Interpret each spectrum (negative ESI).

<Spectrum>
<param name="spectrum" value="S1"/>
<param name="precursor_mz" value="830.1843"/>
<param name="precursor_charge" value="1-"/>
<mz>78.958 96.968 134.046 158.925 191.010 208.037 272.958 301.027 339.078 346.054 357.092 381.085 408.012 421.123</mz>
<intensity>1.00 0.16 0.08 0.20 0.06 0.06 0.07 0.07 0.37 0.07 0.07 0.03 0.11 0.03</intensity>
<label>"O3P-" "H2O4P-" "" "" "C6H8O5P-" "" "" "" "" "" "" "" "" ""</label>
</Spectrum>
Tentative composition C27H42N7O17P2S-. (p = 0.53).
Ranked candidates for C27H43N7O17P2S [M-H]-: CC(O)(CC(=O)O)CC(=O)SCCNC(=O)CCNC(=O)C(O)C(C)(C)COP(=O)(O)OP(=O)(O)OCC1OC(n2cnc3c(N)ncnc32)C(O)C1O 0.37 | something else 0.63

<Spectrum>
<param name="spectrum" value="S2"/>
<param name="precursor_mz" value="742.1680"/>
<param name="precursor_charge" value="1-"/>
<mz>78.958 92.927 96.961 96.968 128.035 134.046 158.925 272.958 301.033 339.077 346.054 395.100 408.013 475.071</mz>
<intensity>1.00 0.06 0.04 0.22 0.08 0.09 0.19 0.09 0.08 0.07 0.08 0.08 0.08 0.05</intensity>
<label>"O3P-" "" "" "H2O4P-" "C5H6NO3-" "" "" "" "" "" "" "" "" ""</label>
</Spectrum>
Tentative composition C24H38N7O14P2S-. This scan alone may not settle the call. (p = 0.73).

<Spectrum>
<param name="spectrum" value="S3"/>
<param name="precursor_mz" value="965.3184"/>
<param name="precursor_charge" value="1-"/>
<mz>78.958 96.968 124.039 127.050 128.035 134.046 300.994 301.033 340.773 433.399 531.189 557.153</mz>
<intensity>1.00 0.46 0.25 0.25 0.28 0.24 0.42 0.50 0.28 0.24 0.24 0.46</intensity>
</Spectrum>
No confident match or formula.

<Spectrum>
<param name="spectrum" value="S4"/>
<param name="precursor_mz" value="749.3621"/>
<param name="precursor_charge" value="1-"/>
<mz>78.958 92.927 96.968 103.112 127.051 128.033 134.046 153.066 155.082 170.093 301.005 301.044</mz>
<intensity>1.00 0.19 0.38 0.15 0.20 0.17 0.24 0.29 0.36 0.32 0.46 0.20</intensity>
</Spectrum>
Not annotated.

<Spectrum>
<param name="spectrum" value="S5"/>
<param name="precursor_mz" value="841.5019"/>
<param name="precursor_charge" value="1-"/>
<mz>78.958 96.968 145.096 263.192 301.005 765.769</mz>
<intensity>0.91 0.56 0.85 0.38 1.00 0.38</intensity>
<label>"O3P-" "H2O4P-" "" "" "" ""</label>
</Spectrum>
Tentatively the lipid PA 44:10 (C47H73O8P, [M+HCOO]-). (p = 0.55).

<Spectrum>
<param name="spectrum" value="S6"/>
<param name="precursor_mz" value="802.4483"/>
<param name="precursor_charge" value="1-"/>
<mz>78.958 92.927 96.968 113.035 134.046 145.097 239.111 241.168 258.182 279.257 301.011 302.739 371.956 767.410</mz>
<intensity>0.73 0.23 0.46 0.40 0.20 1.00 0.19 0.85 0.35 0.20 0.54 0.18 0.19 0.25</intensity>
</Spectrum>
Not annotated.

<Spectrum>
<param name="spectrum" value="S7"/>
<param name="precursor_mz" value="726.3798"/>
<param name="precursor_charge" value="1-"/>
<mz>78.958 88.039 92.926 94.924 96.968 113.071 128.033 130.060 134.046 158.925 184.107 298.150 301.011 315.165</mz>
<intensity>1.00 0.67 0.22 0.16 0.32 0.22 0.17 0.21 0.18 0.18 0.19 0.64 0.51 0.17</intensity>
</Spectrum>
No annotation.

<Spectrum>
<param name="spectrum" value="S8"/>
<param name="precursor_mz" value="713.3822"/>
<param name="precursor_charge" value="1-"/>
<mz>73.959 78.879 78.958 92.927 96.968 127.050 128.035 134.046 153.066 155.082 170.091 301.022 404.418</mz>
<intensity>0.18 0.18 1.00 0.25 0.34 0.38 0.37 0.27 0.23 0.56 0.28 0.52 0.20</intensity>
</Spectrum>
No annotation.

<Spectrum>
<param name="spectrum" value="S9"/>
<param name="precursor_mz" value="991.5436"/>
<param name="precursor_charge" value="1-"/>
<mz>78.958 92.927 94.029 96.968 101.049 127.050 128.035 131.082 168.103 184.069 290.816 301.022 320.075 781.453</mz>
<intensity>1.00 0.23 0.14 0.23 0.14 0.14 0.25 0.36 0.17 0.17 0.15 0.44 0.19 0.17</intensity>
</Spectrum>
No confident match or formula.

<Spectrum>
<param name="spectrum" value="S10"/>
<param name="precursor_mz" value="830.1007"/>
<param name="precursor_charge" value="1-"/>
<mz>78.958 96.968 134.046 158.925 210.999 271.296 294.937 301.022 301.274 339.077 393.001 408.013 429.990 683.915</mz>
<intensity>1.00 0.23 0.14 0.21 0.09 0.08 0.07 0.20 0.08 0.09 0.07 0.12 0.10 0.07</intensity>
<label>"O3P-" "H2O4P-" "" "" "" "" "" "" "" "" "" "" "" ""</label>
</Spectrum>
Likely Acetyl-CoA, CC(=O)SCCNC(=O)CCNC(=O)C(O)C(C)(C)COP(=O)(O)OP(=O)(O)OCC1OC(n2cnc3c(N)ncnc32)C(O)C1OP(=O)(O)O or a close isomer (C23H38N7O17P3S, [M+Na-2H]-). Another ion of the same compound would help confirm this. (p = 0.81).

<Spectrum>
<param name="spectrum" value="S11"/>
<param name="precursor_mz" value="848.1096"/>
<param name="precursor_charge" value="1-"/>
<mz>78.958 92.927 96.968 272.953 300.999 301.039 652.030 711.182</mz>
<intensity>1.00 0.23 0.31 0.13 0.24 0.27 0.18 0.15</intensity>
<label>"O3P-" "" "H2O4P-" "" "" "" "" ""</label>
</Spectrum>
Tentative composition C25H37N7O18P3S-. (p = 0.55).
Ranked candidates for C25H38N7O18P3S [M-H]-: CC(C)(COP(=O)(O)OP(=O)(O)OCC1OC(n2cnc3c(N)ncnc32)C(O)C1OP(=O)(O)O)C(O)C(=O)NCCC(=O)NSC(=O)CC=CCC=O 0.22 | something else 0.78

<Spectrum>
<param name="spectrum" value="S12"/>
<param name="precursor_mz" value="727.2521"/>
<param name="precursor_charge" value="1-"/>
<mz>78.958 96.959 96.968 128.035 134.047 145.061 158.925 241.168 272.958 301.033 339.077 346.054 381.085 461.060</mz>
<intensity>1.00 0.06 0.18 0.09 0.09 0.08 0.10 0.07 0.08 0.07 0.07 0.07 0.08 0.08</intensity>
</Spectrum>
Unknown.

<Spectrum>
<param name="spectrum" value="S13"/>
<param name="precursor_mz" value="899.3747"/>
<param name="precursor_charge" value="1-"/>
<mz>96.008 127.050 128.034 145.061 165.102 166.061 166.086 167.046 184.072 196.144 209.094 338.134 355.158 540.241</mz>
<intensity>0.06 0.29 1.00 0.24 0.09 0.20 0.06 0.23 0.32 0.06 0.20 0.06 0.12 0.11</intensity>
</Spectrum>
No annotation.

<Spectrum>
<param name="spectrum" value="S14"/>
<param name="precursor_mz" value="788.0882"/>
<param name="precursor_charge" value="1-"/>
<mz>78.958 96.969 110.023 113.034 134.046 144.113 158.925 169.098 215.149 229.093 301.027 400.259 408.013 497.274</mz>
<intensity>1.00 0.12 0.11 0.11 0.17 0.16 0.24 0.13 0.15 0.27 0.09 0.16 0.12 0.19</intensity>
<label>"O3P-" "H2O4P-" "C5H4NO2-" "" "" "C6H14N3O-" "" "C8H13N2O2-" "C9H19N4O2-" "" "" "" "" ""</label>
</Spectrum>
Likely Coenzyme a, CC(C)(COP(=O)(O)OP(=O)(O)OCC1OC(n2cnc3c(N)ncnc32)C(O)C1OP(=O)(O)O)C(O)C(=O)NCCC(=O)NCCS or a close isomer (C21H36N7O16P3S, [M+Na-2H]-). Class: Purine nucleotides. Another ion of the same compound would help confirm this. (p = 0.82).

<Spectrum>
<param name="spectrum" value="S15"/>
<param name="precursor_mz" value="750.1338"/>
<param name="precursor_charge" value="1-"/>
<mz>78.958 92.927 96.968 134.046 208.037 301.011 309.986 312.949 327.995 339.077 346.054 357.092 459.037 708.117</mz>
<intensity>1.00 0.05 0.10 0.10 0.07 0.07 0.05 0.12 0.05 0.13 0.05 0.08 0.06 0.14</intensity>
<label>"O3P-" "" "H2O4P-" "" "" "" "" "" "" "" "" "" "" "C21H33N7NaO13P2S-"</label>
</Spectrum>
Tentatively 3'-dephospho-acetyl-coenzyme A, CC(=O)SCCNC(=O)CCNC(=O)C(O)C(C)(C)COP(=O)(O)OP(=O)(O)OCC1OC(n2cnc3c(N)ncnc32)C(O)C1O or a related isomer (C23H37N7O14P2S, [M+Na-2H]-). Another ion of the same compound would help confirm this. (p = 0.51).

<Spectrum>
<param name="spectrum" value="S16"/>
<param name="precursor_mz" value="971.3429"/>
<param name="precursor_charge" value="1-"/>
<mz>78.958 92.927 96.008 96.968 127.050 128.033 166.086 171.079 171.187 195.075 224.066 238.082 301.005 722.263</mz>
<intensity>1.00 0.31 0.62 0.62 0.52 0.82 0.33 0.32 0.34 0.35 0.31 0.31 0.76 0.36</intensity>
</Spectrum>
No confident match or formula.

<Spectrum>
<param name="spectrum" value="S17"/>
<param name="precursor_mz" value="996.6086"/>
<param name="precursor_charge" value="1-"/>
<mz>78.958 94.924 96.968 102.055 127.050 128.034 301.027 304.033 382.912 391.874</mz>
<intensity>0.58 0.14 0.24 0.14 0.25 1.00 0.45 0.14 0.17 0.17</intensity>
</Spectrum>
No confident match or formula.

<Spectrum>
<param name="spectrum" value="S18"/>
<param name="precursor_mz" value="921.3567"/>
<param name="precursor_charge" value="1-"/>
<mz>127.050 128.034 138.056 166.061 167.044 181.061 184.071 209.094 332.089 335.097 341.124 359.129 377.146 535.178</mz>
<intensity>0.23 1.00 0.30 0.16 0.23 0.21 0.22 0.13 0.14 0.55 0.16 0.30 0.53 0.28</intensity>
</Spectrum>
No annotation.

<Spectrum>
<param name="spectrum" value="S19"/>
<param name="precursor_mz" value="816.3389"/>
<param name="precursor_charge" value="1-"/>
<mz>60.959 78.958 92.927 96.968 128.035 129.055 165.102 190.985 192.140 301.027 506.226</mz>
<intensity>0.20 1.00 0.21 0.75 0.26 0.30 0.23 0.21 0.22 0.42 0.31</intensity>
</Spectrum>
Unassigned.

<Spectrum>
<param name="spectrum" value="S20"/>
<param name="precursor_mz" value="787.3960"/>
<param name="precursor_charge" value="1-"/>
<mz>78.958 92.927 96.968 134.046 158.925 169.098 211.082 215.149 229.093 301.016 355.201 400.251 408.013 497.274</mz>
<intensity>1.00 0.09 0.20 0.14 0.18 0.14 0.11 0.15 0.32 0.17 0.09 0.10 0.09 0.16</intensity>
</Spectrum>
No confident match or formula.

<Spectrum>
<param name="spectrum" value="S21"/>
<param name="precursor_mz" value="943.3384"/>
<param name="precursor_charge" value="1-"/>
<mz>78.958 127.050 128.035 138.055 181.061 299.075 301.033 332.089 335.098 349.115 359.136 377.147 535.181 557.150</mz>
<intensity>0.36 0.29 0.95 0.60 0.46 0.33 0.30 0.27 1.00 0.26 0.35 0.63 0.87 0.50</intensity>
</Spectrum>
No confident match or formula.

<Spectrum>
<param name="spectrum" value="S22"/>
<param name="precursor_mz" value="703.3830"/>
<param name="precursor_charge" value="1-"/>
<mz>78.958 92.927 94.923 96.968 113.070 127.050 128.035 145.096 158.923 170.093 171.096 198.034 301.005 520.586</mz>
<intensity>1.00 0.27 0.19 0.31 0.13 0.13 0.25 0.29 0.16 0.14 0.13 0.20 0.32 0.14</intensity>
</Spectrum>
Tentative composition C35H60O12P-.

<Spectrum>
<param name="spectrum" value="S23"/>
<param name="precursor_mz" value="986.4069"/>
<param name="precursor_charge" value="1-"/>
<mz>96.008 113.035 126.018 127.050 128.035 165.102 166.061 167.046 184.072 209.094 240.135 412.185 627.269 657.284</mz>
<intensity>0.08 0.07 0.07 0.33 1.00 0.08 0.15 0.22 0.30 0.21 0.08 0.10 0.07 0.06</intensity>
<label>"C4H2NO2-" "C4H5N2O2-" "C5H4NO3-" "C5H7N2O2-" "C5H6NO3-" "C9H13N2O-" "C7H8N3O2-" "" "C7H10N3O3-" "C13H11N3-•" "C11H18N3O3-" "" "" ""</label>
</Spectrum>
Likely formula C39H61N11O19 ([M-H]-, ion C39H60N11O19-). (p = 0.71).

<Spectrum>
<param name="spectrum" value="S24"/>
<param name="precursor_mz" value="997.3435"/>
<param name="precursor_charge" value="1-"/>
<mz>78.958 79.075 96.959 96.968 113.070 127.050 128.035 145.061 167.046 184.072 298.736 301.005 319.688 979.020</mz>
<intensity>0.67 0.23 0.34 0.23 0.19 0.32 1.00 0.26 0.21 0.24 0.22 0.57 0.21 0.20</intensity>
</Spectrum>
Unknown.

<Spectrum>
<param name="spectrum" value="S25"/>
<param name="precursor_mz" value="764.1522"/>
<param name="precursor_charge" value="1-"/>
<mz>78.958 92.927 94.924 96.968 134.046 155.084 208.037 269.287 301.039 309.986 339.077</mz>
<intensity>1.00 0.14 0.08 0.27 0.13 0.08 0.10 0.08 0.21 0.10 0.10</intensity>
<label>"O3P-" "" "" "H2O4P-" "" "" "" "" "" "" ""</label>
</Spectrum>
Tentative composition C24H37N7NaO14P2S-. Another ion of the same compound would help confirm this. (p = 0.57).

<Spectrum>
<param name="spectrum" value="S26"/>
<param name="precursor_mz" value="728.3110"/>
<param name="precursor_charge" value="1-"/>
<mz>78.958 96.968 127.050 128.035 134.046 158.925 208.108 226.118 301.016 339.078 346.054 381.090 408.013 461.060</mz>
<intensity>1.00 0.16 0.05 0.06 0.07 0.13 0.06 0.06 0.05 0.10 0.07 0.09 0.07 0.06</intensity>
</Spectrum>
Unknown.

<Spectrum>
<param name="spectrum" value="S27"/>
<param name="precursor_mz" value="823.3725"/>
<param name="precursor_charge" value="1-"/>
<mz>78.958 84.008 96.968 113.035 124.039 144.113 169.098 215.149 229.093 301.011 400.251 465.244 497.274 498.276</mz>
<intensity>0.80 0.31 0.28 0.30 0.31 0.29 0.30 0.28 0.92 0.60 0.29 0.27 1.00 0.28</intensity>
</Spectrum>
Unknown.

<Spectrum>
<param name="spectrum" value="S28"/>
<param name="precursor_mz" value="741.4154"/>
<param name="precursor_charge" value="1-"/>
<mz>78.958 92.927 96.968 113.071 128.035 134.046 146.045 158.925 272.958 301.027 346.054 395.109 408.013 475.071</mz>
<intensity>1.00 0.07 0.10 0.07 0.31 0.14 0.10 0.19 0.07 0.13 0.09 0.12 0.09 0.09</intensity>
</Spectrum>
Unknown.

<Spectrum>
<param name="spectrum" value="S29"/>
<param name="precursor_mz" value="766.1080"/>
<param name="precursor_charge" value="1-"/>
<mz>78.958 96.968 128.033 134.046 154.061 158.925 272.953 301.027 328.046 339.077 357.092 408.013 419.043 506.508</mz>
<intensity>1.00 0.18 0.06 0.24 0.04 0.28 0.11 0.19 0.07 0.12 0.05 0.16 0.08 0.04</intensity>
<label>"O3P-" "H2O4P-" "" "" "C6H8N3O2-" "" "" "" "" "" "" "" "" ""</label>
</Spectrum>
Likely Coenzyme a, CC(C)(COP(=O)(O)OP(=O)(O)OCC1OC(n2cnc3c(N)ncnc32)C(O)C1OP(=O)(O)O)C(O)C(=O)NCCC(=O)NCCS or a close isomer (C21H36N7O16P3S, [M-H]-). (p = 0.89).
Ranked candidates for C21H36N7O16P3S [M-H]-: Coenzyme a, CC(C)(COP(=O)(O)OP(=O)(O)OCC1OC(n2cnc3c(N)ncnc32)C(O)C1OP(=O)(O)O)C(O)C(=O)NCCC(=O)NCCS 0.30 | CC(C)(COP(=O)(O)OP(=O)(O)OCC1OC(n2cnc3c(N)ncnc32)C(OP(=O)(O)O)C1O)C(O)C(=O)NCCC(=O)NCCS 0.09 | something else 0.61

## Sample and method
Source given for the study: Rattus norvegicus
Mass spectrometer: Thermo Q Exactive HF-X Orbitrap
Preparation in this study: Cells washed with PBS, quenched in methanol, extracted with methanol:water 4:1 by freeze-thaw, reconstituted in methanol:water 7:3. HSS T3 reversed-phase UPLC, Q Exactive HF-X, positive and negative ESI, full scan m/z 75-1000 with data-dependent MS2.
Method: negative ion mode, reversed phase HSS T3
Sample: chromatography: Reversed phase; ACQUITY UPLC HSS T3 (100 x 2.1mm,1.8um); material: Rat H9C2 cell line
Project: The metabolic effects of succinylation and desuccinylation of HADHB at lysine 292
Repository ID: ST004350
